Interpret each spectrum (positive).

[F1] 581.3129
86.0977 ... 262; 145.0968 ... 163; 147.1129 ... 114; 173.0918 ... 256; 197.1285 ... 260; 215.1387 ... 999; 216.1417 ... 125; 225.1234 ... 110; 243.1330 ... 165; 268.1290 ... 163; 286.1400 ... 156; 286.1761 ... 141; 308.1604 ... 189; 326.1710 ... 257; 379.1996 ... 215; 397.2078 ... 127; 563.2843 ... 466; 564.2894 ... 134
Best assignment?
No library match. No confident formula. Low-mass fragments fit 147.1129 C6H15N2O2+. It comes off at 226 s.

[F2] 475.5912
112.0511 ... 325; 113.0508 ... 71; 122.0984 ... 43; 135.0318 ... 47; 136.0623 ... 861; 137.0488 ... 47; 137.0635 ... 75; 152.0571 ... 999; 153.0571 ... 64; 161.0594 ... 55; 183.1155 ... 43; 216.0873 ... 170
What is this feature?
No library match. No confident formula. Low-mass fragments fit 136.0623 C5H6N5+, 112.0511 C4H6N3O+. Often a marker: 136.0623 (protonated adenine); isomers are possible. It comes off at 65 s.

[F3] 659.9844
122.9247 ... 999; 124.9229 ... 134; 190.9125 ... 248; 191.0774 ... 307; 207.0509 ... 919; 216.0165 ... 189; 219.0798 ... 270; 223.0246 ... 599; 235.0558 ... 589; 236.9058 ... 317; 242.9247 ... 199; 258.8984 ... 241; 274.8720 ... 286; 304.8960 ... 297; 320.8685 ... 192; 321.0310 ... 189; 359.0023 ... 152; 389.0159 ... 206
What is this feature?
Reads as inorganic or metal-containing ion. A better scan would help confirm this. Confidence 0.78. It comes off at 34 s.

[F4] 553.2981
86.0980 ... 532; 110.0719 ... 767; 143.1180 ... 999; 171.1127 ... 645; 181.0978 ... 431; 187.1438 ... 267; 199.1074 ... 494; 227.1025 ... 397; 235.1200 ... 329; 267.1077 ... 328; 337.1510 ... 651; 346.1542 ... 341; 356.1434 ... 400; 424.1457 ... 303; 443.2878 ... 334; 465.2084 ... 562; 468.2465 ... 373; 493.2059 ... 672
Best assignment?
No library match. No confident formula. Low-mass fragments fit 143.1180 C7H15N2O+, 110.0719 C5H8N3+. Often a marker: 110.0719 (histidine immonium); isomers are possible. It comes off at 234 s.

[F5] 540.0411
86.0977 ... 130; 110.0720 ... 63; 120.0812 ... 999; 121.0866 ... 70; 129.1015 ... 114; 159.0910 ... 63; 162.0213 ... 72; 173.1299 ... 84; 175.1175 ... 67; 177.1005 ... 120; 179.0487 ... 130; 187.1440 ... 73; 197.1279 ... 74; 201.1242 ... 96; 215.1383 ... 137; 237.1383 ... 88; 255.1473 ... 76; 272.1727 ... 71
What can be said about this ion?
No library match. No confident formula. Low-mass fragments fit 120.0812 C8H10N+, 110.0720 C5H8N3+. Often a marker: 120.0812 (phenylalanine immonium); isomers are possible. It comes off at 254 s.

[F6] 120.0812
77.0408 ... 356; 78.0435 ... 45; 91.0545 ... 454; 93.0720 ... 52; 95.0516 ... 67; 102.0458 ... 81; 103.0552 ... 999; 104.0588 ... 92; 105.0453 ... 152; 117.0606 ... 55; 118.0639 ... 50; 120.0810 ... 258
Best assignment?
Ion formula C8H10N+; adduct and structure open. A better scan would help confirm this. Confidence 0.95. It comes off at 81 s.

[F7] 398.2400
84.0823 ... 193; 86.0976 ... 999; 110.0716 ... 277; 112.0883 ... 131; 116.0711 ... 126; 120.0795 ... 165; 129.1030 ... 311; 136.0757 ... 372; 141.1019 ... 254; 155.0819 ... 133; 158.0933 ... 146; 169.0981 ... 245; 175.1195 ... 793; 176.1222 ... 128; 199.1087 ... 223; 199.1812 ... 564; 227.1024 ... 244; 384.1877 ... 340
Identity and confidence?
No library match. No confident formula. Low-mass fragments fit 169.0981 C8H13N2O2+, 158.0933 C6H12N3O2+, 155.0819 C7H11N2O2+, 129.1030 C6H13N2O+, 110.0716 C5H8N3+. Often a marker: 110.0716 (histidine immonium); isomers are possible. It comes off at 209 s.

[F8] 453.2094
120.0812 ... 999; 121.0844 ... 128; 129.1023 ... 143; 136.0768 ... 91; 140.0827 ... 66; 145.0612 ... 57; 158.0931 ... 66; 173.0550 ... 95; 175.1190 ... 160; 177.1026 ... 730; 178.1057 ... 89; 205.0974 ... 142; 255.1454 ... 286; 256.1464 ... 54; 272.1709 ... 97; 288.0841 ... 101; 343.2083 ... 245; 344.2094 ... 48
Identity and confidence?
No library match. No confident formula. Low-mass fragments fit 158.0931 C6H12N3O2+, 145.0612 C5H9N2O3+, 129.1023 C6H13N2O+, 120.0812 C8H10N+. Often a marker: 120.0812 (phenylalanine immonium); isomers are possible. It comes off at 199 s.

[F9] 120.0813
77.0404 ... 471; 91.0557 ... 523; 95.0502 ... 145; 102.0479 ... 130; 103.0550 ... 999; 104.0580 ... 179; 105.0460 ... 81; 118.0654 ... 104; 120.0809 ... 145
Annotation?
Best ion formula, uncertain: C8H10N+. A better scan would help confirm this. It comes off at 85 s.

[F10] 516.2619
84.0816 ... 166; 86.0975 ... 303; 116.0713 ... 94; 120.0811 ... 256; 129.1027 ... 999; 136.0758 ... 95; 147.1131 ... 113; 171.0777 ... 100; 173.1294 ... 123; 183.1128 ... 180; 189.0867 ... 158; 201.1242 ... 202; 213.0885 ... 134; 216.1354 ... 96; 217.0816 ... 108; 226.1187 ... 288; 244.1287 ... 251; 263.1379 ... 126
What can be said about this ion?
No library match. No confident formula. Low-mass fragments fit 173.1294 C8H17N2O2+, 147.1131 C6H15N2O2+, 129.1027 C6H13N2O+, 120.0811 C8H10N+, 84.0816 C5H10N+. Often a marker: 120.0811 (phenylalanine immonium), 84.0816 (lysine or pipecolate immonium); isomers are possible. It comes off at 230 s.

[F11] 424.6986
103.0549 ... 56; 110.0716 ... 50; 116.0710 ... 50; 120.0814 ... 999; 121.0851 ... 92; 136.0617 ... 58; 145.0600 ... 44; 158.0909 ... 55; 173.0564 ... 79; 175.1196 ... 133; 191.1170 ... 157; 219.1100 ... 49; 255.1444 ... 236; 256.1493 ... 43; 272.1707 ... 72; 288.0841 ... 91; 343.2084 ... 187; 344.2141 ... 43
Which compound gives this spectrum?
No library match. No confident formula. Low-mass fragments fit 173.0564 C6H9N2O4+, 120.0814 C8H10N+, 116.0710 C5H10NO2+, 110.0716 C5H8N3+, 103.0549 C8H7+. Often a marker: 120.0814 (phenylalanine immonium); isomers are possible. It comes off at 190 s.

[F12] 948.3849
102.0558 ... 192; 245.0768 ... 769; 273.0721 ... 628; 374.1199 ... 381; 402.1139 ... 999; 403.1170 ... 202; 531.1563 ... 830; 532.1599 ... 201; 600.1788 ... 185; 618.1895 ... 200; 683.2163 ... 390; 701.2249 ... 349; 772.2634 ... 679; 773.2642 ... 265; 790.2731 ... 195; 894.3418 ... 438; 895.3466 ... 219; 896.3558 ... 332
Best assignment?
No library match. No confident formula. Low-mass fragments fit 102.0558 C4H8NO2+. It comes off at 237 s.

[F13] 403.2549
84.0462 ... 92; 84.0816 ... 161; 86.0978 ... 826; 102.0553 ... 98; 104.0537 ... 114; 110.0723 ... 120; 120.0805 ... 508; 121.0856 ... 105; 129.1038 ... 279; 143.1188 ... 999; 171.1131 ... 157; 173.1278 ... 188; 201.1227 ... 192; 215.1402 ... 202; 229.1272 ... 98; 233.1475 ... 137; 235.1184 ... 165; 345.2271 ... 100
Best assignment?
Peaks explained: 143.1188 C7H15N2O+, 120.0805 C8H10N+. C18H35N4O6+; most likely C18H34N4O6 as [M+H]+. No structure assigned. Confidence 0.73. It comes off at 224 s.

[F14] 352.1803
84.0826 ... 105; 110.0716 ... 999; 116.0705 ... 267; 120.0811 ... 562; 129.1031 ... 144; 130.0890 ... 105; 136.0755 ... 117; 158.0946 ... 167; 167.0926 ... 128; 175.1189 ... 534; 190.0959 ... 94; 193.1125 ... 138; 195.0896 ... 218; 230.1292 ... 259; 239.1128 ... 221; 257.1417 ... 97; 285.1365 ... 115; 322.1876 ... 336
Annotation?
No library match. No confident formula. Low-mass fragments fit 129.1031 C6H13N2O+, 120.0811 C8H10N+, 116.0705 C5H10NO2+, 110.0716 C5H8N3+. Often a marker: 120.0811 (phenylalanine immonium), 110.0716 (histidine immonium); isomers are possible. It comes off at 194 s.

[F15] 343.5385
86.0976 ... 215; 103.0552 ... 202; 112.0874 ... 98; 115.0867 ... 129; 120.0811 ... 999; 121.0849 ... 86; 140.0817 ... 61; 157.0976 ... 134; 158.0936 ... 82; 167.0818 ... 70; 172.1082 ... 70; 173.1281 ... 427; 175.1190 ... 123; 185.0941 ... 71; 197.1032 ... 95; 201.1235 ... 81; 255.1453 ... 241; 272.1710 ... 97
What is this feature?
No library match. No confident formula. Low-mass fragments fit 140.0817 C6H10N3O+, 120.0811 C8H10N+, 115.0867 C5H11N2O+, 112.0874 C5H10N3+. Often a marker: 120.0811 (phenylalanine immonium); isomers are possible. It comes off at 222 s.

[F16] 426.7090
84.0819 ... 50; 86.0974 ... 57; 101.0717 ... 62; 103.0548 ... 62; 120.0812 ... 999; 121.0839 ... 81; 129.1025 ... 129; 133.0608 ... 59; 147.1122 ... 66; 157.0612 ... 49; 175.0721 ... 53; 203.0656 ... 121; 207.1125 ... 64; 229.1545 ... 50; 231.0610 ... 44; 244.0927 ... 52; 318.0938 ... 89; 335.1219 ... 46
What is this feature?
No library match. No confident formula. Low-mass fragments fit 129.1025 C6H13N2O+, 120.0812 C8H10N+, 103.0548 C8H7+, 101.0717 C4H9N2O+. Often a marker: 120.0812 (phenylalanine immonium); isomers are possible. It comes off at 206 s.

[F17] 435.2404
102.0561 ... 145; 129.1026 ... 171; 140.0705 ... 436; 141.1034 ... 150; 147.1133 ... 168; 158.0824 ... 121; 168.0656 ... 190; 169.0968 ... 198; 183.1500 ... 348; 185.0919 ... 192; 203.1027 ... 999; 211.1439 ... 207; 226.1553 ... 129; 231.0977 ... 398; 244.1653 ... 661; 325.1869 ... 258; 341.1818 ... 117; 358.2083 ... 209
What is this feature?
Likely magnesium adduct ion: MgC15H38N3O8Na+. Confidence 0.59. It comes off at 196 s.

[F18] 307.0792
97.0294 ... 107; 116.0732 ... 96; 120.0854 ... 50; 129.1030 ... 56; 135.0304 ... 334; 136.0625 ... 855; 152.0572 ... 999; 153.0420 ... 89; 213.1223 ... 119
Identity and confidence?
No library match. No confident formula. Low-mass fragments fit 136.0625 C5H6N5+, 135.0304 C5H3N4O+, 129.1030 C6H13N2O+. Often a marker: 136.0625 (protonated adenine); isomers are possible. It comes off at 80 s.

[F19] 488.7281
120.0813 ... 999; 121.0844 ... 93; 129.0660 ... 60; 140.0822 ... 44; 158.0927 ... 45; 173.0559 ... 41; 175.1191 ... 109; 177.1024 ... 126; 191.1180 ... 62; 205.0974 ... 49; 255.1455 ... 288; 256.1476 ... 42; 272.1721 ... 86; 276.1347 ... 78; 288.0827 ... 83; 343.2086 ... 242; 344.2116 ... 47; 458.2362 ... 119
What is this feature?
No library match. No confident formula. Low-mass fragments fit 129.0660 C5H9N2O2+, 120.0813 C8H10N+. Often a marker: 120.0813 (phenylalanine immonium); isomers are possible. It comes off at 203 s.

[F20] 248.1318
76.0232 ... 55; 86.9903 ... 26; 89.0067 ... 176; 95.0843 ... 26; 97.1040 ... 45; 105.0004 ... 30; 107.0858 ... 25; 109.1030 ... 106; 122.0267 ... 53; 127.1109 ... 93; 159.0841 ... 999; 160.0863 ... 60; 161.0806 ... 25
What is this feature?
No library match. Formula candidates: C11H22NO3S+ (39% of fragment height). It comes off at 254 s.

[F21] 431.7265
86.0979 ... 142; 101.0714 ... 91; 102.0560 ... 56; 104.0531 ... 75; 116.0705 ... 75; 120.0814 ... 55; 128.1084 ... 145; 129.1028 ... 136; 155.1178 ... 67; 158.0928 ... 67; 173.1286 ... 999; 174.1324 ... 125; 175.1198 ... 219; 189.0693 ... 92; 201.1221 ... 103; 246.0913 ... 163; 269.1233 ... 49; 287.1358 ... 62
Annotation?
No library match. No confident formula. Low-mass fragments fit 173.1286 C8H17N2O2+, 158.0928 C6H12N3O2+, 129.1028 C6H13N2O+, 116.0705 C5H10NO2+, 101.0714 C4H9N2O+. It comes off at 213 s.

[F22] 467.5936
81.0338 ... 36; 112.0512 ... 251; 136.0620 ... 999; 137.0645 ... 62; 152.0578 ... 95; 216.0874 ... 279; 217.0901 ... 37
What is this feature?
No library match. No confident formula. Low-mass fragments fit 136.0620 C5H6N5+, 112.0512 C4H6N3O+. Often a marker: 136.0620 (protonated adenine); isomers are possible. It comes off at 67 s.

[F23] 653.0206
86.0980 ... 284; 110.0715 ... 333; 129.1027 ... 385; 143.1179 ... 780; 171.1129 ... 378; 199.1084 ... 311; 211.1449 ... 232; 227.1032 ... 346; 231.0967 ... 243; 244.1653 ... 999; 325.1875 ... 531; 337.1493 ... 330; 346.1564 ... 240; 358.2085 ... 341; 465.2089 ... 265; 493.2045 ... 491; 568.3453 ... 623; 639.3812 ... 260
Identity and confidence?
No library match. No confident formula. Low-mass fragments fit 129.1027 C6H13N2O+, 110.0715 C5H8N3+. Often a marker: 110.0715 (histidine immonium); isomers are possible. It comes off at 232 s.

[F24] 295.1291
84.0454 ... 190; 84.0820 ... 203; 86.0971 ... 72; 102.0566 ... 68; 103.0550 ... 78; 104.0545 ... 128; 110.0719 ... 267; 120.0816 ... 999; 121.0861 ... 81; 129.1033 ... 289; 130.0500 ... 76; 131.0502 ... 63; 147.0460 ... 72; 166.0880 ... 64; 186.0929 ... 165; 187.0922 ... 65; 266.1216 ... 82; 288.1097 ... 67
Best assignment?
Fragments: 129.1033 C6H13N2O+, 120.0816 C8H10N+. Tentatively Glutamylphenylalanine, NC(CCC(=O)NC(Cc1ccccc1)C(=O)O)C(=O)O (C14H18N2O5, [M+H]+). Likely class: Carboxylic acids and derivatives. Confidence 0.58. It comes off at 203 s.
Chance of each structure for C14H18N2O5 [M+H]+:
- Glutamylphenylalanine, NC(CCC(=O)NC(Cc1ccccc1)C(=O)O)C(=O)O, p=58%
- something else, p=42%

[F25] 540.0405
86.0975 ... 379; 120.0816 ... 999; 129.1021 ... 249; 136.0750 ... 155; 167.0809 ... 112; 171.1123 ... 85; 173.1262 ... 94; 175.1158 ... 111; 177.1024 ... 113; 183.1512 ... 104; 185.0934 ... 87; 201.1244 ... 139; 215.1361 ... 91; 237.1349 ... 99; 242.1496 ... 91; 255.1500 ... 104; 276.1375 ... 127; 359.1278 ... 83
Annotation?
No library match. No confident formula. Low-mass fragments fit 120.0816 C8H10N+. Often a marker: 120.0816 (phenylalanine immonium); isomers are possible. It comes off at 248 s.

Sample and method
Species: Kyphosus vaigiensis
MS platform: maXis
Preparation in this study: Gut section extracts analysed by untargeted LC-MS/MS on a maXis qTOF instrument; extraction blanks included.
This injection: treatment: Sargassum diet; setting: farmed; material: pyloric caeca
Data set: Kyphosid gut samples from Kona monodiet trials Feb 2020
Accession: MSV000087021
